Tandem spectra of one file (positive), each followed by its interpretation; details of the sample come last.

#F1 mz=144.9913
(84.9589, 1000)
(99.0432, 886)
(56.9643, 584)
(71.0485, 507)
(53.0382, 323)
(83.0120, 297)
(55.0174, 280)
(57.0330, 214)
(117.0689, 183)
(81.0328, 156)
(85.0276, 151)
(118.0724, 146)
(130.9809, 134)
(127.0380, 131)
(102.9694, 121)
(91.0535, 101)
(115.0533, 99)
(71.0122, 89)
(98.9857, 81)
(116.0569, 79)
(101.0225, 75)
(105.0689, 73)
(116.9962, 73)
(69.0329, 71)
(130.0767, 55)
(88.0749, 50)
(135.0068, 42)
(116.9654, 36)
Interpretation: Low-mass fragments fit 83.0120 C4H3O2+, 71.0122 C3H3O2+. Eluted at 6.5 min.

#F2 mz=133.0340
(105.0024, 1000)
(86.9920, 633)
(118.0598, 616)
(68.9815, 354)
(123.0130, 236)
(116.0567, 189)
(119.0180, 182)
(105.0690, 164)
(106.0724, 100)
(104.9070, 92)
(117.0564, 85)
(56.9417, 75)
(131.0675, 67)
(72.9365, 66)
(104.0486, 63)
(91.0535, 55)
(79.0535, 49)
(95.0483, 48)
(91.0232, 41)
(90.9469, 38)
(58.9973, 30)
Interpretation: Reads as magnesium adduct ion (MgC3H9O4+). (p = 0.69). Eluted at 6.6 min.

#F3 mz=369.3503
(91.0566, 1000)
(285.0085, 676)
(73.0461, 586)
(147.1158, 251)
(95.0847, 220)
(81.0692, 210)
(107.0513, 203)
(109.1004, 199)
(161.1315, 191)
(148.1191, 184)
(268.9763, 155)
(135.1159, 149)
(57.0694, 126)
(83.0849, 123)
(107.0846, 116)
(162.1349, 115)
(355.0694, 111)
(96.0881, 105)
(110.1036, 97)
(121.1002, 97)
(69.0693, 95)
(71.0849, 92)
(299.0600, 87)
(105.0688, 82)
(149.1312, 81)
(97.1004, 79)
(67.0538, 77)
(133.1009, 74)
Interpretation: The ion is C27H45+. This scan alone may not settle the call. Some main peaks are unassigned, so the spectrum may be mixed. Eluted at 6.6 min.

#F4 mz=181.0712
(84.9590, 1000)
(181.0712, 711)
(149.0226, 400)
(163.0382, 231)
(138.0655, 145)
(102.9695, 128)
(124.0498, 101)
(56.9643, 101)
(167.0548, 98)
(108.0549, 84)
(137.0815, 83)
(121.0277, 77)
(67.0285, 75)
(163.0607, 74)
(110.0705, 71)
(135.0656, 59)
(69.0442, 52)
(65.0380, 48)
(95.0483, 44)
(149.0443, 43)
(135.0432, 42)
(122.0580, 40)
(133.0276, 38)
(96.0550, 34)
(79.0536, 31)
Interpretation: Neutral losses: HNCO to 138.0655. The ion is C7H9N4O2+. This scan alone may not settle the call. Eluted at 6.6 min.

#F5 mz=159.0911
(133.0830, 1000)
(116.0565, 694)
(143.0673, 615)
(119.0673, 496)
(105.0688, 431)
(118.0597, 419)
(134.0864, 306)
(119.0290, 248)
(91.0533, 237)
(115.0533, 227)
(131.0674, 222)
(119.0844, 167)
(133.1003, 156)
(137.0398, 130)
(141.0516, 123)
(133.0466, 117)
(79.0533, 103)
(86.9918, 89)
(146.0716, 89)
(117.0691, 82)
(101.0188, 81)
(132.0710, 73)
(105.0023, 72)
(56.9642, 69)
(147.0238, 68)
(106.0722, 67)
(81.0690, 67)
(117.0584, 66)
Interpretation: The ion is C10H11N2+. This scan alone may not settle the call. Some main peaks are unassigned, so the spectrum may be mixed. Eluted at 6.6 min.

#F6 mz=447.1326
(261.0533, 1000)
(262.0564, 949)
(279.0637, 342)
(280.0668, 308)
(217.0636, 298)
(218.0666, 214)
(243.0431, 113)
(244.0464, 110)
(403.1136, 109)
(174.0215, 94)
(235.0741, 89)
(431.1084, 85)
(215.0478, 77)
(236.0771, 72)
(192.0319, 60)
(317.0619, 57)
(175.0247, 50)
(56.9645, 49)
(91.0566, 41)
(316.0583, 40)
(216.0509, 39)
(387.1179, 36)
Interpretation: Candidate ion formulas, none certain: C25H20FN2O5+ (score 0.19, explains 87%). Eluted at 6.6 min.

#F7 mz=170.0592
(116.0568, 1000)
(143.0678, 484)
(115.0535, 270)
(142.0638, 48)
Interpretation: Ion formula probably C11H8NO+. Some main peaks are unassigned, so the spectrum may be mixed. Eluted at 6.5 min.

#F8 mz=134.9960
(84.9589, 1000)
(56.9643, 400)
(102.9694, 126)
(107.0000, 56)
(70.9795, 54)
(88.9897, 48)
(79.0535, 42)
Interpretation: Reads as calcium adduct ion (CaC2H7O4+). (p = 0.78). Eluted at 6.6 min.

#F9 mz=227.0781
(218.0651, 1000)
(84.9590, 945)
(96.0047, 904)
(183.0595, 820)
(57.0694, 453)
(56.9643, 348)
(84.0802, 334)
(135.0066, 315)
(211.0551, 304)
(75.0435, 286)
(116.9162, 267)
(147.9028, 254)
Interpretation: The ion is C11H12N2NaO2+. Some main peaks are unassigned, so the spectrum may be mixed. Eluted at 6.6 min.

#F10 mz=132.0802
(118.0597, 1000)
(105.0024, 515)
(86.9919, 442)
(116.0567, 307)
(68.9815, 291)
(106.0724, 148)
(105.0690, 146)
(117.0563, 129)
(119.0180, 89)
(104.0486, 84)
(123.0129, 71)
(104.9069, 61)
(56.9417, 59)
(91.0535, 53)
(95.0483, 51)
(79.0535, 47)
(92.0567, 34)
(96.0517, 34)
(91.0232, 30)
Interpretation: Neutral losses: HCN to 105.0690. The ion is C9H10N+. Some main peaks are unassigned, so the spectrum may be mixed. Eluted at 6.6 min.

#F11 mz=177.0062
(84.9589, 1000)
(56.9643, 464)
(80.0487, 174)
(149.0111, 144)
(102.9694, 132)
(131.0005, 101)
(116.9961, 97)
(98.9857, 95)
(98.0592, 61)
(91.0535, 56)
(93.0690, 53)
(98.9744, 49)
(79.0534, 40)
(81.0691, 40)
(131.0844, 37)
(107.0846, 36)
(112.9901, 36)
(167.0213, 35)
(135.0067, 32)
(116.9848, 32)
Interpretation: Reads as calcium adduct ion (CaC4H9O5+). (p = 0.90). Eluted at 6.5 min.

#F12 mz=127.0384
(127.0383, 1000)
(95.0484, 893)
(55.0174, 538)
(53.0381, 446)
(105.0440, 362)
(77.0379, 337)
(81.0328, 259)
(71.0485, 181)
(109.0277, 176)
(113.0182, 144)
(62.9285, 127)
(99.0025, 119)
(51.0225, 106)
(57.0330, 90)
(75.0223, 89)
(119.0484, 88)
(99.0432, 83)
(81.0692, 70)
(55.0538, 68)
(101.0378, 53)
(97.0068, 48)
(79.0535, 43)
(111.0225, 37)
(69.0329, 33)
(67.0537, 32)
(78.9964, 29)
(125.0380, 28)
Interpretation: Neutral losses: H2O to 109.0277, CH2O2 to 81.0328, C2H2O3 to 53.0381. The ion is C6H7O3+. Eluted at 6.6 min.

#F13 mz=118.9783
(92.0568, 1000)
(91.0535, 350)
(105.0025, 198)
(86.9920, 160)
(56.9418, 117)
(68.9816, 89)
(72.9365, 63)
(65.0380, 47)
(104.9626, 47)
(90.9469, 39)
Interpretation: Reads as iron adduct ion (FeC2H7O2+). This scan alone may not settle the call. (p = 0.95). Eluted at 6.5 min.

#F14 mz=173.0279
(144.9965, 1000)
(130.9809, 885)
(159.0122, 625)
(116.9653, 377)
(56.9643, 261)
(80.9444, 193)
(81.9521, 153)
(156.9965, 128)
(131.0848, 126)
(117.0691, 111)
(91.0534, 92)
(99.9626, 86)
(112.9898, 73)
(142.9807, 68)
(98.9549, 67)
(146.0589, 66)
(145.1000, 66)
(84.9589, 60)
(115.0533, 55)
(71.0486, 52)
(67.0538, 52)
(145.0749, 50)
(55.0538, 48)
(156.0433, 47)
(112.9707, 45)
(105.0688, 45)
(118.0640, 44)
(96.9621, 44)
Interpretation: Likely inorganic or metal-containing ion. This scan alone may not settle the call. (p = 0.78). Eluted at 6.5 min.

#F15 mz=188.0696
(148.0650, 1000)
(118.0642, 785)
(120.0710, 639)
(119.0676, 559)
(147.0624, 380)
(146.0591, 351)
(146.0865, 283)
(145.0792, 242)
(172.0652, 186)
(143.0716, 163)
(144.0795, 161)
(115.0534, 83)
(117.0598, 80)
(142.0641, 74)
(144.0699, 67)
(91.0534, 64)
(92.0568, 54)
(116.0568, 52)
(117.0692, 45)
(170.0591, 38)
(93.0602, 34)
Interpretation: Neutral losses: C2H2O to 146.0591, CO2 to 144.0795. The ion is C11H10NO2+. Some main peaks are unassigned, so the spectrum may be mixed. Eluted at 6.5 min.

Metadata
Species: Homo sapiens
Acquired on: Orbitrap Fusion Lumos
Group: suite 3 material A
Material: plasma (NIST RM 8231 suite)
Method: C18 HSS T3, positive mode
Extract: cold ethanol protein precipitation
Project: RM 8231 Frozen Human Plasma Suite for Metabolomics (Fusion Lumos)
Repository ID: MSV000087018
